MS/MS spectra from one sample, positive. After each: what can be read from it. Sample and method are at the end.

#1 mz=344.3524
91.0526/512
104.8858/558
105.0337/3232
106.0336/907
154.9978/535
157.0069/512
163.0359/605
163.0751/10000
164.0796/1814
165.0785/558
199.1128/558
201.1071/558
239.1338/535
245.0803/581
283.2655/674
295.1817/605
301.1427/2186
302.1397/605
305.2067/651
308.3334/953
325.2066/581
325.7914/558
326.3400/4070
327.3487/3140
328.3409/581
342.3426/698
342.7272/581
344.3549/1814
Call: Ion formula probably C21H46NO2+. It comes off at 376 s.

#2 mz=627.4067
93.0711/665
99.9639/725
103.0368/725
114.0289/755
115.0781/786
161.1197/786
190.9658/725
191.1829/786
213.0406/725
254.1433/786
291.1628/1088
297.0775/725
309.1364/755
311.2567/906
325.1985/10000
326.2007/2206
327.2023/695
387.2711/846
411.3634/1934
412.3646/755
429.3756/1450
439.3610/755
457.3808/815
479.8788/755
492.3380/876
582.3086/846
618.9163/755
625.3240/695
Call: [2M+Na]+ of C16H30O5; best candidate, uncertain: dibutyl 2-butoxybutanedioate, CCCCOC(=O)CC(OCCCC)C(=O)OCCCC. This ion alone may not settle the call. Estimated probability 0.59. It comes off at 405 s.
Annotated peaks: 457.3808 = C27H53O5+ | 411.3634 = C29H47O+ | 213.0406 = C9H9O6+ | 103.0368 = C4H7O3+ | 93.0711 = C7H9+

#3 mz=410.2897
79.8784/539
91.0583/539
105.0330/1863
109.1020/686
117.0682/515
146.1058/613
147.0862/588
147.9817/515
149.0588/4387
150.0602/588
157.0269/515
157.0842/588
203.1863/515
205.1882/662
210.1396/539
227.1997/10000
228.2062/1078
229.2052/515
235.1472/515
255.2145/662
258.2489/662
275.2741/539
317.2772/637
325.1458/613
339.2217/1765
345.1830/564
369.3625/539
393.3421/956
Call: Ion formula probably C23H40NO5+. Estimated probability 0.58. It comes off at 469 s.
Annotated peaks: 275.2741 = C20H35+ | 227.1997 = C14H27O2+ | 157.0842 = C8H13O3+ | 149.0588 = C9H9O2+ | 117.0682 = C9H9+ | 109.1020 = C8H13+ | 105.0330 = C7H5O+

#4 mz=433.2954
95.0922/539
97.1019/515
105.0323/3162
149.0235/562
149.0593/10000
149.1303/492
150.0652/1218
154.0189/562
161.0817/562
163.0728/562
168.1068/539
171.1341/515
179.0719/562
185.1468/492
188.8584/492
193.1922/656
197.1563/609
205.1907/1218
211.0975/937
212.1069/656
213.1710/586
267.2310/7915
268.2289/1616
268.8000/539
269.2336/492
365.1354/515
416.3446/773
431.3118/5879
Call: Ion formula probably C26H41O5+. This ion alone may not settle the call. Estimated probability 0.74. It comes off at 493 s.
Annotated peaks: 267.2310 = C17H31O2+ | 211.0975 = C11H15O4+ | 193.1922 = C14H25+ | 163.0728 = C10H11O2+ | 161.0817 = C7H13O4+ | 149.1303 = C11H17+ | 149.0593 = C9H9O2+ | 149.0235 = C8H5O3+ | 105.0323 = C7H5O+ | 97.1019 = C7H13+

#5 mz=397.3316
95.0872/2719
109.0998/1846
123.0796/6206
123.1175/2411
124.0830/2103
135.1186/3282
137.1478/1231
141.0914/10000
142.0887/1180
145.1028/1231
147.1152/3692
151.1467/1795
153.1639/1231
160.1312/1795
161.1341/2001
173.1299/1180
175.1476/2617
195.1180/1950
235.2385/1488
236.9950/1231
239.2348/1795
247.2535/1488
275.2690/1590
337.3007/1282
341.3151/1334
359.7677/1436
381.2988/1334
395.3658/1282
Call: Ion formula probably C24H45O4+. It comes off at 502 s.

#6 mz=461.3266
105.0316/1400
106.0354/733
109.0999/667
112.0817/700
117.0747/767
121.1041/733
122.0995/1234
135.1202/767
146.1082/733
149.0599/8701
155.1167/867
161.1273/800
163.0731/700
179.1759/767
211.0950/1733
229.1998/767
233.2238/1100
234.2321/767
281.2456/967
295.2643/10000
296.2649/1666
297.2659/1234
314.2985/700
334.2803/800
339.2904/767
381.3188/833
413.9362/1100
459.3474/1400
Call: Ion formula probably C28H45O5+. Estimated probability 0.63. It comes off at 522 s.
Annotated peaks: 339.2904 = C21H39O3+ | 295.2643 = C19H35O2+ | 281.2456 = C18H33O2+ | 233.2238 = C17H29+ | 211.0950 = C11H15O4+ | 163.0731 = C10H11O2+ | 149.0599 = C9H9O2+ | 109.0999 = C8H13+ | 105.0316 = C7H5O+

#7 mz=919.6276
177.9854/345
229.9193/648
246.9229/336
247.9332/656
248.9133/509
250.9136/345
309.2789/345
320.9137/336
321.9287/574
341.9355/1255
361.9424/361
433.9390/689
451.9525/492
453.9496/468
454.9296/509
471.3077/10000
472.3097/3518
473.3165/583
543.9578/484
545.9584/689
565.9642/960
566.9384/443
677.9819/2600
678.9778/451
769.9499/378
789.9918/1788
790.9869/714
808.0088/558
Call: [2M+Na]+ of C27H44O5; a weak lead is 2-(2-hexadecanoyloxyethoxy)ethyl benzoate, CCCCCCCCCCCCCCCC(=O)OCCOCCOC(=O)c1ccccc1 or something close to it. Likely class: Benzene and substituted derivatives. This ion alone may not settle the call. Estimated probability 0.66. It comes off at 531 s.

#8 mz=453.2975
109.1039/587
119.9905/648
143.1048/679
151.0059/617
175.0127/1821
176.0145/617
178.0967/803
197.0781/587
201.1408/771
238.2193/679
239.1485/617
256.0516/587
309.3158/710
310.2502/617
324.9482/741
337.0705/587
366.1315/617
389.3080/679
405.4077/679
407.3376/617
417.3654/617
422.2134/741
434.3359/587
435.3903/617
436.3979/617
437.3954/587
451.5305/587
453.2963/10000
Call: The ion is C27H42NaO4+. This ion alone may not settle the call. It comes off at 538 s.

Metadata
Sample origin: Homo sapiens
Mass spectrometer: maXis
Study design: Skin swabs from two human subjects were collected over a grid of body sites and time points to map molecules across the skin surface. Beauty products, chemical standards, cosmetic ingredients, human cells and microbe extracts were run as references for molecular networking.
Material: skin swab
Data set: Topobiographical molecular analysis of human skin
